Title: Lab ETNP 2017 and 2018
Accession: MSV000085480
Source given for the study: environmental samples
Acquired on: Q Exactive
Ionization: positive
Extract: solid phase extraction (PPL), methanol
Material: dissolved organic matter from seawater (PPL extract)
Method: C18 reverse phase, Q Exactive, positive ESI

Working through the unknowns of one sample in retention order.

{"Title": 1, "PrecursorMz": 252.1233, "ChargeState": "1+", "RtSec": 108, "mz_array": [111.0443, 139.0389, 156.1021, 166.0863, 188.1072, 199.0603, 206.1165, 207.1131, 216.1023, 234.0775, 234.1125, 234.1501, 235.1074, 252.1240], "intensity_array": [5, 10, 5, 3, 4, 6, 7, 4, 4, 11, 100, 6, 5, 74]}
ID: Ion C13H18NO4+, likely [M+H]+ of C13H17NO4; structure open. (p = 0.85).
Peaks:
111.0443 C6H7O2+
139.0389 C7H7O3+
156.1021 C8H14NO2+ loss of C5H4O2
188.1072 C12H14NO+ loss of CH2O2 + H2O
234.1125 C13H16NO3+ loss of H2O
252.1240 precursor

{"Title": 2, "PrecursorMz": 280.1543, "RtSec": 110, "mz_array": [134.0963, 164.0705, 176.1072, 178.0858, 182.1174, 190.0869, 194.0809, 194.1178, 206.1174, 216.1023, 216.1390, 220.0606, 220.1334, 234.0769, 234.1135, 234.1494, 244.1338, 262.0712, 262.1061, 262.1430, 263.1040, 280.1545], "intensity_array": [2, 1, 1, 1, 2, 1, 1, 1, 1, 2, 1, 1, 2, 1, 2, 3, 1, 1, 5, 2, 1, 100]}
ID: Best ion formula, uncertain: C15H22NO4+. (p = 0.80).
Peaks:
134.0963 C9H12N+
164.0705 C9H10NO2+
176.1072 C11H14NO+
178.0858 C10H12NO2+
182.1174 C10H16NO2+ loss of C5H6O2
190.0869 C11H12NO2+ loss of C4H10O2
194.0809 C10H12NO3+ loss of C5H10O
194.1178 C11H16NO2+ loss of C4H6O2
206.1174 C12H16NO2+ loss of C3H6O2
216.1023 C13H14NO2+ loss of C2H8O2
216.1390 C14H18NO+ loss of CH2O2 + H2O
220.1334 C13H18NO2+ loss of C2H4O2
234.1135 C13H16NO3+ loss of C2H6O
234.1494 C14H20NO2+ loss of CH2O2
244.1338 C15H18NO2+ loss of 2 H2O
262.1430 C15H20NO3+ loss of H2O
280.1545 precursor

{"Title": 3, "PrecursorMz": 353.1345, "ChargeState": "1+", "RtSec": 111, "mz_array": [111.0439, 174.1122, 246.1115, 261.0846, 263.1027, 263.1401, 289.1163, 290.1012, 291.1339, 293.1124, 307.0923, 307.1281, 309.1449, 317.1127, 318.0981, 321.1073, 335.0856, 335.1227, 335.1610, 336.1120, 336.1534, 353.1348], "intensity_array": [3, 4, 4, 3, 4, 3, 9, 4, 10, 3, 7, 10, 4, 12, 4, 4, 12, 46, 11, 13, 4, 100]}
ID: Composition C16H21N2O7+; not identified further. A better scan would help confirm this. (p = 0.97).
Peaks:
111.0439 C6H7O2+
174.1122 C8H16NO3+
246.1115 C14H16NO3+
263.1027 C13H15N2O4+ loss of C3H6O3
263.1401 C14H19N2O3+ loss of C2H2O4
289.1163 C12H19NO7+•
290.1012 C15H16NO5+ loss of CH5NO2
291.1339 C15H19N2O4+ loss of CH2O3
293.1124 C14H17N2O5+ loss of C2H4O2
307.0923 C14H15N2O6+ loss of C2H6O
307.1281 C15H19N2O5+ loss of CH2O2
309.1449 C15H21N2O5+ loss of CO2
317.1127 C16H17N2O5+ loss of 2 H2O
318.0981 C16H16NO6+ loss of H2O + NH3
321.1073 C15H17N2O6+ loss of CH4O
335.1227 C16H19N2O6+ loss of H2O
353.1348 precursor

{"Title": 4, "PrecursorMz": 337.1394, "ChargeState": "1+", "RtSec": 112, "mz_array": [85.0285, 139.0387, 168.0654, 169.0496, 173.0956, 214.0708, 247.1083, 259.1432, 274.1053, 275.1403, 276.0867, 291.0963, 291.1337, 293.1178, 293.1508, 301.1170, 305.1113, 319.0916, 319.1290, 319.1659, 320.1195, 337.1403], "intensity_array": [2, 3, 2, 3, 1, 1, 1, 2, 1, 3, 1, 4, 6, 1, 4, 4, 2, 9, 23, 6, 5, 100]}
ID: Ion C16H21N2O6+, likely [M+H]+ of C16H20N2O6; structure open. (p = 0.84).
Peaks:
85.0285 C4H5O2+
139.0387 C7H7O3+
168.0654 C8H10NO3+
169.0496 C8H9O4+
173.0956 C12H13O+
214.0708 C9H12NO5+
247.1083 C13H15N2O3+ loss of C3H6O3
259.1432 C15H19N2O2+ loss of CH2O4
275.1403 C15H19N2O3+ loss of CH2O3
276.0867 C14H14NO5+ loss of C2H7NO
291.0963 C14H15N2O5+ loss of C2H6O
291.1337 C15H19N2O4+ loss of CH2O2
293.1508 C15H21N2O4+ loss of CO2
301.1170 C16H17N2O4+ loss of 2 H2O
319.1290 C16H19N2O5+ loss of H2O
337.1403 precursor

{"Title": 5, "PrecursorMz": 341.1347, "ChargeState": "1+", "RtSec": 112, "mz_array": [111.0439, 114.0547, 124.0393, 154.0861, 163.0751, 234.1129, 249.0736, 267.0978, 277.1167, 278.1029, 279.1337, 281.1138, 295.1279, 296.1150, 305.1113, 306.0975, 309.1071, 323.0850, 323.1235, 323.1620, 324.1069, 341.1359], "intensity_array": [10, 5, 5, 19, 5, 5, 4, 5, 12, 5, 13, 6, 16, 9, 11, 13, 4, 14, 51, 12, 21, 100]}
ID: Composition C15H21N2O7+; not identified further. A better scan would help confirm this. (p = 0.98).
Peaks:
111.0439 C6H7O2+
114.0547 C5H8NO2+
124.0393 C6H6NO2+
154.0861 C8H12NO2+
163.0751 C10H11O2+
234.1129 C13H16NO3+
267.0978 C12H15N2O5+ loss of C3H6O2
278.1029 C14H16NO5+ loss of CH5NO2
279.1337 C14H19N2O4+ loss of CH2O3
281.1138 C13H17N2O5+ loss of C2H4O2
295.1279 C14H19N2O5+ loss of CH2O2
306.0975 C15H16NO6+ loss of H2O + NH3
309.1071 C14H17N2O6+ loss of CH4O
323.1235 C15H19N2O6+ loss of H2O
324.1069 C15H18NO7+ loss of NH3
341.1359 precursor

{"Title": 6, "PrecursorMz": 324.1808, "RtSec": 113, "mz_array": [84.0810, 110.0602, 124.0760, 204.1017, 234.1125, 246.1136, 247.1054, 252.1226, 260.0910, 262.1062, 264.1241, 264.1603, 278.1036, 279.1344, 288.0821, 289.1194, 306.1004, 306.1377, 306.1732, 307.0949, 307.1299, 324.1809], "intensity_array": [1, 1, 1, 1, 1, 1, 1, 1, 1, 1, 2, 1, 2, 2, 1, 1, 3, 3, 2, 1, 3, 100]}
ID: Best ion formula, uncertain: C17H26NO5+. A better scan would help confirm this.

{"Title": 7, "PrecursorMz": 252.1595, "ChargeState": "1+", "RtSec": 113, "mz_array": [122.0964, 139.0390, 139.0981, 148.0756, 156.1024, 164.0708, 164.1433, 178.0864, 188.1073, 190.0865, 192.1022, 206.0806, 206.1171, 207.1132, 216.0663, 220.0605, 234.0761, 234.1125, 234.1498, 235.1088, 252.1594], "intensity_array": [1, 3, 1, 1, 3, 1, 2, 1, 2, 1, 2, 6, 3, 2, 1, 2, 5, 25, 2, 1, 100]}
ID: Best ion formula, uncertain: C14H22NO3+.

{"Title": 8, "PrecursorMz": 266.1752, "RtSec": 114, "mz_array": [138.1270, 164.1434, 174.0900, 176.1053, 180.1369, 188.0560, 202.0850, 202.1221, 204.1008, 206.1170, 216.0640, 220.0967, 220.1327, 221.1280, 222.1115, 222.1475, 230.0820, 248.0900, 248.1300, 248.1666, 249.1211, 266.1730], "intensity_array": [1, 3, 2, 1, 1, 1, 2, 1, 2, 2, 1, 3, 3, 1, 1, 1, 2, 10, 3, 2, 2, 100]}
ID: Precursor loses C2H6O to 220.1327. Small ions: 164.1434 C11H18N+, 138.1270 C9H16N+.
